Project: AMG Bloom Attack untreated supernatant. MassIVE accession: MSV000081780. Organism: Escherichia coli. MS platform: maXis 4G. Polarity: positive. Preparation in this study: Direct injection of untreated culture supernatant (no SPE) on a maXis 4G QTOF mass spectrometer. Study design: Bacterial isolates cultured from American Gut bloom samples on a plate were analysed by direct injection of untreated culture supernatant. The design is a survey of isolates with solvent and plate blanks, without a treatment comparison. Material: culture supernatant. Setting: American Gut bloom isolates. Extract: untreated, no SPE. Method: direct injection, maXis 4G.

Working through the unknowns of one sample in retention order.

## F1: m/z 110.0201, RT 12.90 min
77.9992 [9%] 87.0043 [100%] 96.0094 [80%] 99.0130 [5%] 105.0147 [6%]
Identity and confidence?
Likely magnesium adduct ion: MgC2H7O2Na+. A better scan would help confirm this. (p = 0.80)

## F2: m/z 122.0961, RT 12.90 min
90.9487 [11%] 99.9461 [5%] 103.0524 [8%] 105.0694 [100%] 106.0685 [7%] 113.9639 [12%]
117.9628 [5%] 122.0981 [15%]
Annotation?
The ion is C8H12N+. A better scan would help confirm this. (p = 0.96).
Assigned peaks: m/z 105.0694 C8H9+

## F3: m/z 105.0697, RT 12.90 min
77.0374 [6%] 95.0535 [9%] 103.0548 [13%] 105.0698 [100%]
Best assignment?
The ion is C8H9+. A better scan would help confirm this.

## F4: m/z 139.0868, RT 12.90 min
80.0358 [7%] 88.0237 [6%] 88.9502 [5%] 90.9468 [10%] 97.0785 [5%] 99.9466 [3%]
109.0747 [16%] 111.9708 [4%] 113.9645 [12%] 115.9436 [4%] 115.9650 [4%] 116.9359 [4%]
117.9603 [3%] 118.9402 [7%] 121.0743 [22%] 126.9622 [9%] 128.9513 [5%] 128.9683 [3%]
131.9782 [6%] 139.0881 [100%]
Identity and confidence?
Likely formula C7H10N2O ([M+H]+, ion C7H11N2O+).

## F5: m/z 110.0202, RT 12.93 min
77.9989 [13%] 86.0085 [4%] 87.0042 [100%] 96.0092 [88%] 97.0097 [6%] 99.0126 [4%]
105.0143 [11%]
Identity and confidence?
Likely magnesium adduct ion: MgC2H7O2Na+. A better scan would help confirm this. (p = 0.80)

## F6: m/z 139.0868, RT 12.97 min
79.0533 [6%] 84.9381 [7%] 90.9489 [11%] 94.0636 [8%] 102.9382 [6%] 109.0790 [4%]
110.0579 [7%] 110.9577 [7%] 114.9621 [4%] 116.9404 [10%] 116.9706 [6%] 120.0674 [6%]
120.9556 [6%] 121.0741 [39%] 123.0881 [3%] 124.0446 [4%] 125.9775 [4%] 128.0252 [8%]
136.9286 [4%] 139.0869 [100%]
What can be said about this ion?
Likely formula C7H10N2O ([M+H]+, ion C7H11N2O+).

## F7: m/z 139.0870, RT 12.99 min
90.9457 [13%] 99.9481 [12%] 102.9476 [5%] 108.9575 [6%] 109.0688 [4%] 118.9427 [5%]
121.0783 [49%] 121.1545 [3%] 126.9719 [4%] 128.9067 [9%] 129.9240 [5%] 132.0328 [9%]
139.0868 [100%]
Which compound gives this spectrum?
Likely formula C7H10N2O ([M+H]+, ion C7H11N2O+).

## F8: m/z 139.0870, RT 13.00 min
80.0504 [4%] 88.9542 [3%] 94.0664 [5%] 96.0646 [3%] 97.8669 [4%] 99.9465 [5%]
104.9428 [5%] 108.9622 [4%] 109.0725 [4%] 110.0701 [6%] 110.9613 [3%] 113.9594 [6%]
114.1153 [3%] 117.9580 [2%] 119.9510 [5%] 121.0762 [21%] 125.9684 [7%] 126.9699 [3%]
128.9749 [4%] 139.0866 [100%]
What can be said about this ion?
Likely formula C7H10N2O ([M+H]+, ion C7H11N2O+).
